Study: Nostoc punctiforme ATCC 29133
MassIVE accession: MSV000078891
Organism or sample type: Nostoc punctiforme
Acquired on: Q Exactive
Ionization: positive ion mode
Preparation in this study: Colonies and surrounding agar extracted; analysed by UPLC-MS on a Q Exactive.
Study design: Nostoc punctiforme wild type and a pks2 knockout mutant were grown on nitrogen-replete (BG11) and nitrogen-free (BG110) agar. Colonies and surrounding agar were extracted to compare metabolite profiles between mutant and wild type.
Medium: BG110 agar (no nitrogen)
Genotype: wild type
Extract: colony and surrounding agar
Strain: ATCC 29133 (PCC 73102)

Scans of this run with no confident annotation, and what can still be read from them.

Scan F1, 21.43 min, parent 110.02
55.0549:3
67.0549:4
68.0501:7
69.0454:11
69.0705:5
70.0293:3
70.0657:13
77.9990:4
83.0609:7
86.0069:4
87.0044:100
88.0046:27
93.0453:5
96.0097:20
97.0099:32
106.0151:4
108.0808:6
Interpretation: Likely magnesium adduct ion: MgC2H4N3O+.

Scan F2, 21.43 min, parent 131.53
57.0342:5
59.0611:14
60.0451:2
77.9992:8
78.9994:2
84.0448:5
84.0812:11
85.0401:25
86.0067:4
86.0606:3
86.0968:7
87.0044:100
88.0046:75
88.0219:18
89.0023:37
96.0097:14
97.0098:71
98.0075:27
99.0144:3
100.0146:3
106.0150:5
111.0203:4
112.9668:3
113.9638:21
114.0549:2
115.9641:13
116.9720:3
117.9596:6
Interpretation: No formula scored well. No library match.

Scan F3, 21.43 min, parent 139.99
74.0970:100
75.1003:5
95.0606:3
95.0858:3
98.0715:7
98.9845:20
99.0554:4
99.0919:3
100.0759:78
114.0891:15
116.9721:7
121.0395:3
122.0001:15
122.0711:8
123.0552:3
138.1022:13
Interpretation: No formula scored well. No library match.

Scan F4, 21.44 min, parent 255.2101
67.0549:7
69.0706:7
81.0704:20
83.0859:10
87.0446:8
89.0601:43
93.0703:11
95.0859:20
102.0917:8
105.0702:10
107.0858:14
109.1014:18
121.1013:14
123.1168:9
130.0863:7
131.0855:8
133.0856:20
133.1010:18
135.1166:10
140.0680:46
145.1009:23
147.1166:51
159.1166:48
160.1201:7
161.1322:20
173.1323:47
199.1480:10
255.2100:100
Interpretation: Fragments with one fitting formula: 135.1166 C10H15+, 133.1010 C10H13+, 131.0855 C10H11+, 123.1168 C9H15+, 121.1013 C9H13+, 109.1014 C8H13+, 107.0858 C8H11+, 105.0702 C8H9+, 95.0859 C7H11+, 93.0703 C7H9+, 83.0859 C6H11+, 81.0704 C6H9+, 69.0706 C5H9+, 67.0549 C5H7+. No formula scored well. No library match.

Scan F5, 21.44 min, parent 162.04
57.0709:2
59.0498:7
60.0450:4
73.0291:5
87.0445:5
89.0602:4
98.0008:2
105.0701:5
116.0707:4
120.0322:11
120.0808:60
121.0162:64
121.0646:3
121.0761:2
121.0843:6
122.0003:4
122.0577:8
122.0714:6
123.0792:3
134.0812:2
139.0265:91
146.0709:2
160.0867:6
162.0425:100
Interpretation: Fragments with one fitting formula: 87.0445 C4H7O2+, 73.0291 C3H5O2+, 59.0498 C3H7O+. No formula scored well. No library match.

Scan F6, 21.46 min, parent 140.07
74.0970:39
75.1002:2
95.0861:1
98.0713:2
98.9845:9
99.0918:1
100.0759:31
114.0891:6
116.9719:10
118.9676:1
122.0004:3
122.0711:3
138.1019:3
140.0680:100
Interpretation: Fragments with one fitting formula: 100.0759 C5H10NO+, 98.0713 C4H8N3+, 74.0970 C4H12N+. No formula scored well. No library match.

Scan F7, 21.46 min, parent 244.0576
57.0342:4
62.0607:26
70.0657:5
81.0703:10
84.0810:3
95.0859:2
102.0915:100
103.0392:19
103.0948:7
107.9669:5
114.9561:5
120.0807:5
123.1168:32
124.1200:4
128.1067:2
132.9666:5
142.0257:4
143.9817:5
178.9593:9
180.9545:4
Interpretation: Fragments with one fitting formula: 120.0807 C8H10N+, 103.0392 C4H7O3+, 102.0915 C5H12NO+, 81.0703 C6H9+, 62.0607 C2H8NO+. No formula scored well. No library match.

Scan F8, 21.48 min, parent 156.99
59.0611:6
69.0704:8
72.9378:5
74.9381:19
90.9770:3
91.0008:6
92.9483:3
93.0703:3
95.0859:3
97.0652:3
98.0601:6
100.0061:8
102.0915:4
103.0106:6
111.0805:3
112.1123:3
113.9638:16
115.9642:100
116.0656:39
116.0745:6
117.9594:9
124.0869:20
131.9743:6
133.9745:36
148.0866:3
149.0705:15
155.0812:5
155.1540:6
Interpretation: Reads as inorganic or metal-containing ion. This scan alone may not settle the call.

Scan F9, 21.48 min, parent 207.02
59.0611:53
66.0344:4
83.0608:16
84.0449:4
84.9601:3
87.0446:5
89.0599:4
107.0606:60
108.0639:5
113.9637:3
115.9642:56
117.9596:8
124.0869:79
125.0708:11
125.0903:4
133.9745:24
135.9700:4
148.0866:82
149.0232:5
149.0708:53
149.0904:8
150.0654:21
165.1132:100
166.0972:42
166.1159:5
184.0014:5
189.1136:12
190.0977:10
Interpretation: Fragments with one fitting formula: 59.0611 C2H7N2+. No formula scored well. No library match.

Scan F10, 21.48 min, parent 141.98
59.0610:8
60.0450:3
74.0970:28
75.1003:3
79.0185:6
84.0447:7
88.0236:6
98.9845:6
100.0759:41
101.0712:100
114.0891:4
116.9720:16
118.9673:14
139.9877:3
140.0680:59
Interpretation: No formula scored well. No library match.

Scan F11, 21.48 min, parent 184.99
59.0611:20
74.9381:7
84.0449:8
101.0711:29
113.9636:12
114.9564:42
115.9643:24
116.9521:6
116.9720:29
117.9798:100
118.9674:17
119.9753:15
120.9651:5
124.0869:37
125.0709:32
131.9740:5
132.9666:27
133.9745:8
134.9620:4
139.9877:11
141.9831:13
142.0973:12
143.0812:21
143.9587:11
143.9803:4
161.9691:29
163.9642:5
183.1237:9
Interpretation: Reads as inorganic or metal-containing ion.

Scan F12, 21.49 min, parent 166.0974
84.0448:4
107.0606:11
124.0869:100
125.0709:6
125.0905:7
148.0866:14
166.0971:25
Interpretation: Fragments with one fitting formula: 125.0709 C6H9N2O+, 124.0869 C6H10N3+, 107.0606 C6H7N2+. No formula scored well. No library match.

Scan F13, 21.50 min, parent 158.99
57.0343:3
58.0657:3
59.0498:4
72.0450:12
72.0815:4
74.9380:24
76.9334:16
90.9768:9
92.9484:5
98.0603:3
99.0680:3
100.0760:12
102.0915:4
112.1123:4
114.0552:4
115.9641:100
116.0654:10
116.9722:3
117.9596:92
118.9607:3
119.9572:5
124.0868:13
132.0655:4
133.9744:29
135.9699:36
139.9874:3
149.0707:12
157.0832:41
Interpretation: Reads as inorganic or metal-containing ion.

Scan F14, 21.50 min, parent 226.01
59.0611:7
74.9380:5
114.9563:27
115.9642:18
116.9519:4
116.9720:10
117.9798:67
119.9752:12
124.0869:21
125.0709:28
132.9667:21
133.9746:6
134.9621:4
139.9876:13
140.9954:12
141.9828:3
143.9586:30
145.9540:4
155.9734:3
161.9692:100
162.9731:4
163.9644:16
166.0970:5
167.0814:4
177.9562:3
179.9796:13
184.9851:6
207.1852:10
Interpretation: Reads as inorganic or metal-containing ion.

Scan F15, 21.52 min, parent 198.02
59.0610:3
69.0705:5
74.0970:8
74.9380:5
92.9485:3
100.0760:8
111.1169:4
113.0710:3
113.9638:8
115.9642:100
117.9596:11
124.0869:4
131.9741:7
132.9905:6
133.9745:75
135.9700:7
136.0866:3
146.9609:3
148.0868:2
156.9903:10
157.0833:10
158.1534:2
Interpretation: Reads as inorganic or metal-containing ion.
